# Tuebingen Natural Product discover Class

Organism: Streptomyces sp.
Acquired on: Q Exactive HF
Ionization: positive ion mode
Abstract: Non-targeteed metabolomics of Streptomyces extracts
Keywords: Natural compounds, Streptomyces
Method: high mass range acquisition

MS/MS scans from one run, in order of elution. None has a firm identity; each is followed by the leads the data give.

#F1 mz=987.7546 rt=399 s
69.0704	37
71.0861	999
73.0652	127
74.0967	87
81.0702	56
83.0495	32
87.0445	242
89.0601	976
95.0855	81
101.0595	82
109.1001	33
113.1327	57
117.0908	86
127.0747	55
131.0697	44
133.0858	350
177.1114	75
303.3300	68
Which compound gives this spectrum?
Fragments with one fitting formula: 133.0858 C6H13O3+, 117.0908 C6H13O2+, 113.1327 C8H17+, 101.0595 C5H9O2+, 95.0855 C7H11+, 89.0601 C4H9O2+, 87.0445 C4H7O2+, 81.0702 C6H9+, 74.0967 C4H12N+, 73.0652 C4H9O+, 71.0861 C5H11+. Possible markers: 133.0858 (polyethylene glycol unit), 89.0601 (polyethylene glycol unit). No confident formula. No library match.

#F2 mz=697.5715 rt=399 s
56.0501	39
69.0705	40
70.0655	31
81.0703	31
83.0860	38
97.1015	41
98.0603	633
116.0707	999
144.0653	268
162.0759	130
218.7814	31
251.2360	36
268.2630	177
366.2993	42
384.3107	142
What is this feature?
[M+H]+ of C40H76N2O7; a weak lead is CC(C)CCCCCCCCCCCC(O)CC(=O)NC(CCCC(=O)O)C(=O)OC(CCCCCCCCCCCC(C)C)CC(N)=O or something close to it. Estimated probability 0.50.
Assigned peaks: m/z 97.1015 C7H13+; m/z 98.0603 C5H8NO+; m/z 116.0707 C5H10NO2+; m/z 144.0653 C6H10NO3+; m/z 162.0759 C6H12NO4+; m/z 268.2630 C17H34NO+; m/z 384.3107 C22H42NO4+
Ranked candidates for C40H76N2O7 [M+H]+: 18% CC(C)CCCCCCCCCCCC(O)CC(=O)NC(CCCC(=O)O)C(=O)OC(CCCCCCCCCCCC(C)C)CC(N)=O; 3% CCCCCCCCCCCCCC(COC(=O)C(CCCC(=O)O)NC(=O)CC(CO)CCCCCCCCCCCCC)CC(N)=O; 79% not listed

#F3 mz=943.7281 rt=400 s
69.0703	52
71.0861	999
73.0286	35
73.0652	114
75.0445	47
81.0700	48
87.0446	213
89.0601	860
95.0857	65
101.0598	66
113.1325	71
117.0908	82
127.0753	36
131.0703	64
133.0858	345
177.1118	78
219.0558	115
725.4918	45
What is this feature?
Ion formula probably C50H103O15+. Estimated probability 0.58.
Assigned peaks: m/z 69.0703 C5H9+; m/z 71.0861 C5H11+; m/z 73.0652 C4H9O+; m/z 75.0445 C3H7O2+; m/z 81.0700 C6H9+; m/z 87.0446 C4H7O2+; m/z 89.0601 C4H9O2+; m/z 95.0857 C7H11+; m/z 101.0598 C5H9O2+; m/z 113.1325 C8H17+; m/z 117.0908 C6H13O2+; m/z 131.0703 C6H11O3+; m/z 133.0858 C6H13O3+; m/z 177.1118 C8H17O4+

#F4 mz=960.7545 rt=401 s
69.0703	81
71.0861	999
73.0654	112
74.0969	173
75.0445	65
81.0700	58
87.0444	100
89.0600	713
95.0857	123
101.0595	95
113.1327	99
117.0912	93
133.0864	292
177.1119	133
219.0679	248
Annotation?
Ion formula probably C50H106NO15+. Estimated probability 0.61.
Assigned peaks: m/z 69.0703 C5H9+; m/z 71.0861 C5H11+; m/z 73.0654 C4H9O+; m/z 75.0445 C3H7O2+; m/z 81.0700 C6H9+; m/z 87.0444 C4H7O2+; m/z 89.0600 C4H9O2+; m/z 95.0857 C7H11+; m/z 101.0595 C5H9O2+; m/z 113.1327 C8H17+; m/z 117.0912 C6H13O2+; m/z 133.0864 C6H13O3+; m/z 177.1119 C8H17O4+; m/z 219.0679 C15H9NO+•

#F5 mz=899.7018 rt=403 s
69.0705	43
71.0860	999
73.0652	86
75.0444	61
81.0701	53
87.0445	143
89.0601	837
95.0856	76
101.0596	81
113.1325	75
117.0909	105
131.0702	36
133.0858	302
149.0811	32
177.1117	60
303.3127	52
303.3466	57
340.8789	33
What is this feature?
Fragments with one fitting formula: 133.0858 C6H13O3+, 117.0909 C6H13O2+, 113.1325 C8H17+, 101.0596 C5H9O2+, 95.0856 C7H11+, 89.0601 C4H9O2+, 87.0445 C4H7O2+, 81.0701 C6H9+, 75.0444 C3H7O2+, 73.0652 C4H9O+, 71.0860 C5H11+. Possible markers: 133.0858 (polyethylene glycol unit), 89.0601 (polyethylene glycol unit). No confident formula. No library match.

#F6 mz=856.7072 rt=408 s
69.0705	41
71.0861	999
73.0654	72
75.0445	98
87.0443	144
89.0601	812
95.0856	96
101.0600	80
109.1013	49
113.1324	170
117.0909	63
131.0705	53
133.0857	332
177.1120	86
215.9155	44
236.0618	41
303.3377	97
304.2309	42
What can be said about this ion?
C46H98NO12+; most likely C46H94O12 as [M+NH4]+. No structure assigned. Estimated probability 0.80.
Assigned peaks: m/z 69.0705 C5H9+; m/z 71.0861 C5H11+; m/z 73.0654 C4H9O+; m/z 75.0445 C3H7O2+; m/z 87.0443 C4H7O2+; m/z 95.0856 C7H11+; m/z 101.0600 C5H9O2+; m/z 109.1013 C8H13+; m/z 113.1324 C8H17+; m/z 117.0909 C6H13O2+; m/z 131.0705 C6H11O3+
Ranked candidates for C46H94O12 [M+NH4]+: 9% CCCCCCCCCCCCCCCCOCCOCCOCCOCCOCCOCCOCCOCCOCCOCCOCCOCCCCCCCC; 3% CCCCCCCCCCCCCCCCCCCCCCCCOCCOCCOCCOCCOCCOCCOCCOCCOCCOCCOCCO (in silico); 88% not listed

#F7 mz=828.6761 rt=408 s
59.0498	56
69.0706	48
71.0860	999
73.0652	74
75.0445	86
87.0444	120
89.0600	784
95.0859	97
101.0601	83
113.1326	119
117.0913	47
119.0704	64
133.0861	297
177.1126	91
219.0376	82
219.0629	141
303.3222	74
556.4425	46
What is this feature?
C44H94NO12+; most likely C44H90O12 as [M+NH4]+. No structure assigned. Estimated probability 0.86.
Assigned peaks: m/z 59.0498 C3H7O+; m/z 69.0706 C5H9+; m/z 71.0860 C5H11+; m/z 73.0652 C4H9O+; m/z 75.0445 C3H7O2+; m/z 87.0444 C4H7O2+; m/z 95.0859 C7H11+; m/z 101.0601 C5H9O2+; m/z 113.1326 C8H17+; m/z 117.0913 C6H13O2+; m/z 119.0704 C5H11O3+

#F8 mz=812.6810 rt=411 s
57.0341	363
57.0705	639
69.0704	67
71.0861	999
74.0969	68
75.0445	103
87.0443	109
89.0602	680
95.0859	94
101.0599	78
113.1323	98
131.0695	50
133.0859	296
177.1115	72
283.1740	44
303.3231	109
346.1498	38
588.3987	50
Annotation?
C44H94NO11+; most likely C44H90O11 as [M+NH4]+. No structure assigned. Estimated probability 0.88.
Assigned peaks: m/z 57.0341 C3H5O+; m/z 57.0705 C4H9+; m/z 69.0704 C5H9+; m/z 71.0861 C5H11+; m/z 75.0445 C3H7O2+; m/z 87.0443 C4H7O2+; m/z 95.0859 C7H11+; m/z 101.0599 C5H9O2+; m/z 113.1323 C8H17+; m/z 131.0695 C6H11O3+

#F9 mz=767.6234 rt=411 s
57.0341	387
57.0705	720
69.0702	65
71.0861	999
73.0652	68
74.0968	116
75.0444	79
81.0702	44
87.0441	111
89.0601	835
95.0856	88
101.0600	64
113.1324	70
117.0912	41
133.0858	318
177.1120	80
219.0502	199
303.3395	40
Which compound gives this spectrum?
C42H87O11+; most likely C42H86O11 as [M+H]+. No structure assigned. Estimated probability 0.71.
Assigned peaks: m/z 57.0341 C3H5O+; m/z 57.0705 C4H9+; m/z 69.0702 C5H9+; m/z 71.0861 C5H11+; m/z 73.0652 C4H9O+; m/z 75.0444 C3H7O2+; m/z 81.0702 C6H9+; m/z 87.0441 C4H7O2+; m/z 95.0856 C7H11+; m/z 101.0600 C5H9O2+; m/z 113.1324 C8H17+; m/z 117.0912 C6H13O2+; m/z 219.0502 C8H11O7+
Ranked candidates for C42H86O11 [M+H]+: 14% CCCCCCCCCCCCCCCCCCCCCCOCCOCCOCCOCCOCCOCCOCCOCCOCCOCCO; 86% not listed

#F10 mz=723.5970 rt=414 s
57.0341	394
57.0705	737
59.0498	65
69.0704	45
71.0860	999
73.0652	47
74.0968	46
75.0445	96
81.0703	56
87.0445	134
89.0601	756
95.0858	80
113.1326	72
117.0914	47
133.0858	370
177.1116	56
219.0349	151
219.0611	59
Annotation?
C40H83O10+; most likely C40H82O10 as [M+H]+. No structure assigned. Likely class: Glycerolipids. Estimated probability 0.85.
Assigned peaks: m/z 57.0341 C3H5O+; m/z 57.0705 C4H9+; m/z 59.0498 C3H7O+; m/z 69.0704 C5H9+; m/z 71.0860 C5H11+; m/z 73.0652 C4H9O+; m/z 75.0445 C3H7O2+; m/z 81.0703 C6H9+; m/z 87.0445 C4H7O2+; m/z 95.0858 C7H11+; m/z 113.1326 C8H17+; m/z 117.0914 C6H13O2+; m/z 219.0349 C4H11O10+

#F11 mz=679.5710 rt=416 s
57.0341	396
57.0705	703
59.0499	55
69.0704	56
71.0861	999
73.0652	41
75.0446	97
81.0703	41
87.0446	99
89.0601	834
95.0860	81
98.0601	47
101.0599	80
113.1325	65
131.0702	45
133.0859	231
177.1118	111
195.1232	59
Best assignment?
Ion formula probably C38H79O9+. Estimated probability 0.83.
Assigned peaks: m/z 57.0341 C3H5O+; m/z 57.0705 C4H9+; m/z 59.0499 C3H7O+; m/z 69.0704 C5H9+; m/z 71.0861 C5H11+; m/z 73.0652 C4H9O+; m/z 75.0446 C3H7O2+; m/z 81.0703 C6H9+; m/z 87.0446 C4H7O2+; m/z 95.0860 C7H11+; m/z 101.0599 C5H9O2+; m/z 113.1325 C8H17+; m/z 131.0702 C6H11O3+; m/z 195.1232 C8H19O5+

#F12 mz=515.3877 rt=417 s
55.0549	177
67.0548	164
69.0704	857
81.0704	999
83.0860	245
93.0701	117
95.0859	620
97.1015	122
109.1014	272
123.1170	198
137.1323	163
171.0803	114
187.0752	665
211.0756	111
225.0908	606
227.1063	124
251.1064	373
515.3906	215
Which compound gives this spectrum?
Tentative formulas, best first: C36H51O2+ 0.84. Under C36H51O2+: main product ions: 251.1064 C17H15O2+, 227.1063 C15H15O2+, 225.0908 C15H13O2+, 211.0756 C14H11O2+, 187.0752 C12H11O2+, 171.0803 C12H11O+, 137.1323 C10H17+, 123.1170 C9H15+, 109.1014 C8H13+, 97.1015 C7H13+, 95.0859 C7H11+, 93.0701 C7H9+, 83.0860 C6H11+, 81.0704 C6H9+, 69.0704 C5H9+, 67.0548 C5H7+, 55.0549 C4H7+. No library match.

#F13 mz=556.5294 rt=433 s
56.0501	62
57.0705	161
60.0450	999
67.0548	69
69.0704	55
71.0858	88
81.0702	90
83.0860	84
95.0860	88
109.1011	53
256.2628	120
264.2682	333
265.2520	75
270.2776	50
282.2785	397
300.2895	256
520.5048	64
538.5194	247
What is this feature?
Likely the lipid Cer 34:0;O3 (C34H69NO4, [M+H]+). Estimated probability 0.70.
Assigned peaks: m/z 56.0501 C3H6N+; m/z 57.0705 C4H9+; m/z 60.0450 C2H6NO+; m/z 67.0548 C5H7+; m/z 69.0704 C5H9+; m/z 71.0858 C5H11+; m/z 81.0702 C6H9+; m/z 83.0860 C6H11+; m/z 95.0860 C7H11+; m/z 109.1011 C8H13+; m/z 256.2628 C16H34NO+; m/z 264.2682 C18H34N+; m/z 265.2520 C18H33O+; m/z 300.2895 C18H38NO2+; m/z 538.5194 C34H68NO3+ loss of H2O

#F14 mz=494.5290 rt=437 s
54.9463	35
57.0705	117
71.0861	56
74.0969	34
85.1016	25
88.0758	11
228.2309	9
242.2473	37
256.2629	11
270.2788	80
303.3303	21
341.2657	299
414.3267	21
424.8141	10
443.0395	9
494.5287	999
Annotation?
C33H68NO+; most likely C33H67NO as [M+H]+. No structure assigned.

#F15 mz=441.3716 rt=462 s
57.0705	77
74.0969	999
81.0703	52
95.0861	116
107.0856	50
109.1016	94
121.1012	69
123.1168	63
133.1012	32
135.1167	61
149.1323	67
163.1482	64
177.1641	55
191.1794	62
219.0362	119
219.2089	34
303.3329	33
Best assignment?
Ion formula probably C30H49O2+. The call may need more than this one scan. Some main peaks are unassigned, so the spectrum may be mixed.

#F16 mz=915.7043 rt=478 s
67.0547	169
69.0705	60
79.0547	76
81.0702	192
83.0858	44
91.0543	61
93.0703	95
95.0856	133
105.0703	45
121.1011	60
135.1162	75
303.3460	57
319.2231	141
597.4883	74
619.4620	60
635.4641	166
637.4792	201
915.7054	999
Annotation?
Ion formula probably C57H96NaO7+. Estimated probability 0.81.
Assigned peaks: m/z 67.0547 C5H7+; m/z 69.0705 C5H9+; m/z 79.0547 C6H7+; m/z 81.0702 C6H9+; m/z 83.0858 C6H11+; m/z 91.0543 C7H7+; m/z 93.0703 C7H9+; m/z 95.0856 C7H11+; m/z 105.0703 C8H9+; m/z 121.1011 C9H13+; m/z 135.1162 C10H15+; m/z 597.4883 C39H65O4+; m/z 635.4641 C39H64NaO5+; m/z 915.7054 C57H96NaO7+ (precursor)

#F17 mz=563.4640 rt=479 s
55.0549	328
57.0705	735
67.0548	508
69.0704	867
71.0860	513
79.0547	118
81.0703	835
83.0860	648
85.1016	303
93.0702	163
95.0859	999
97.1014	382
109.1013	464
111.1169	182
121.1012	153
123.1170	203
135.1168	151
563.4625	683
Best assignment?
Fragments with one fitting formula: 135.1168 C10H15+, 123.1170 C9H15+, 121.1012 C9H13+, 111.1169 C8H15+, 109.1013 C8H13+, 97.1014 C7H13+, 95.0859 C7H11+, 93.0702 C7H9+, 85.1016 C6H13+, 83.0860 C6H11+, 81.0703 C6H9+, 79.0547 C6H7+, 71.0860 C5H11+, 69.0704 C5H9+, 67.0548 C5H7+. Tentative formulas, best first: C33H64NaO5+ 0.15. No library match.

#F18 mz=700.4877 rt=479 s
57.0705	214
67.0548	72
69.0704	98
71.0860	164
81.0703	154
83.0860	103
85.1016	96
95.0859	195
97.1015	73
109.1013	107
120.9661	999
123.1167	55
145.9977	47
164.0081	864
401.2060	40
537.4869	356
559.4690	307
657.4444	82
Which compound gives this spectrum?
Ion formula C36H72NNaO8P+; adduct and structure open. Likely class: Glycerophospholipids. Estimated probability 0.99.
Assigned peaks: m/z 57.0705 C4H9+; m/z 67.0548 C5H7+; m/z 69.0704 C5H9+; m/z 71.0860 C5H11+; m/z 81.0703 C6H9+; m/z 83.0860 C6H11+; m/z 85.1016 C6H13+; m/z 95.0859 C7H11+; m/z 97.1015 C7H13+; m/z 109.1013 C8H13+; m/z 123.1167 C9H15+; m/z 145.9977 C2H6NNaO3P+; m/z 164.0081 C2H8NNaO4P+; m/z 401.2060 C18H35NaO6P+; m/z 559.4690 C34H64NaO4+ loss of C2H8NO4P

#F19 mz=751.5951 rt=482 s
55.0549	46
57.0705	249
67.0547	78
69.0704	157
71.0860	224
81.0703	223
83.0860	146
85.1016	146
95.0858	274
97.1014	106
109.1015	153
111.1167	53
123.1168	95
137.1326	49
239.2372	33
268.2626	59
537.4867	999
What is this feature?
Ion formula probably C40H84N2O8P+. Estimated probability 0.81.
Assigned peaks: m/z 55.0549 C4H7+; m/z 57.0705 C4H9+; m/z 67.0547 C5H7+; m/z 69.0704 C5H9+; m/z 71.0860 C5H11+; m/z 81.0703 C6H9+; m/z 83.0860 C6H11+; m/z 85.1016 C6H13+; m/z 95.0858 C7H11+; m/z 97.1014 C7H13+; m/z 109.1015 C8H13+; m/z 111.1167 C8H15+; m/z 123.1168 C9H15+; m/z 137.1326 C10H17+

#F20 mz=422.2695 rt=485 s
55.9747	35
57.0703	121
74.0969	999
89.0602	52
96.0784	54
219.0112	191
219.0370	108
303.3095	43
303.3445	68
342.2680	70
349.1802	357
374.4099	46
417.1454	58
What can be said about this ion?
Fragments with one fitting formula: 89.0602 C4H9O2+, 74.0969 C4H12N+, 57.0703 C4H9+. Tentative formulas, best first: C27H36NO3+ 0.22. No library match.

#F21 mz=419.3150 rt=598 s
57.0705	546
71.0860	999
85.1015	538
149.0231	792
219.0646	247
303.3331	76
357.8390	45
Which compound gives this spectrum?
C26H43O4+; most likely C26H42O4 as [M+H]+. No structure assigned. Likely class: Benzene and substituted derivatives. Estimated probability 0.97.
Assigned peaks: m/z 57.0705 C4H9+; m/z 71.0860 C5H11+; m/z 85.1015 C6H13+; m/z 149.0231 C8H5O3+
Ranked candidates for C26H42O4 [M+H]+: 30% Diisononyl phthalate, CC(C)CCCCCCOC(=O)c1ccccc1C(=O)OCCCCCCC(C)C; 5% Bis(3,5,5-trimethylhexyl) phthalate, CC(CCOC(=O)c1ccccc1C(=O)OCCC(C)CC(C)(C)C)CC(C)(C)C; 3% bis(2,4-dimethylheptyl) benzene-1,2-dicarboxylate, CCCC(C)CC(C)COC(=O)c1ccccc1C(=O)OCC(C)CC(C)CCC; 62% not listed
